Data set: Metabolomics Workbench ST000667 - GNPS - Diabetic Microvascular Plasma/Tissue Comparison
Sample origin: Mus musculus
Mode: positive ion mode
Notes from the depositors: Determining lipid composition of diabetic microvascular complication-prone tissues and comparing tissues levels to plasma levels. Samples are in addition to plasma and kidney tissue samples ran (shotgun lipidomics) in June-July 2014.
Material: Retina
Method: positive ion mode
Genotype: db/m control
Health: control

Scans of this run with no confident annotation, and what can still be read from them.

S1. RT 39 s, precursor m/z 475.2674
peak 59.0632 / 22; peak 60.0658 / 4; peak 100.1098 / 4; peak 275.1714 / 2 [C11H23N4O4+]; peak 293.1888 / 2; peak 376.2583 / 35 [C21H34N3O3+ (loss of C2H6KNO)]; peak 378.0643 / 2; peak 415.2284 / 3; peak 433.2276 / 2; peak 475.2675 / 100 [C23H40KN4O4+ precursor]
What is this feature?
Ion formula probably C23H40KN4O4+. Another ion of the same compound would help confirm this.

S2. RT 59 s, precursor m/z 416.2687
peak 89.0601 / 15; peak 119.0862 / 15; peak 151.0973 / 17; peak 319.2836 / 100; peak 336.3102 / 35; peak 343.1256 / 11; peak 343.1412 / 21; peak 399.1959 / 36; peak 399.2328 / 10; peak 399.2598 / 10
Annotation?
Small ions: 119.0862 C9H11+, 89.0601 C4H9O2+.

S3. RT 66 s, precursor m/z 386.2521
peak 165.0913 / 30 [C10H13O2+]; peak 223.0959 / 14; peak 225.1088 / 25; peak 266.1509 / 10; peak 267.1634 / 15 [C18H21NO+•]; peak 281.1736 / 100 [C16H25O4+]; peak 306.2973 / 12; peak 323.2205 / 23 [C19H31O4+ (loss of CH5NO2)]; peak 327.0724 / 17; peak 351.2064 / 27
Annotation?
Ion formula probably C20H36NO6+.
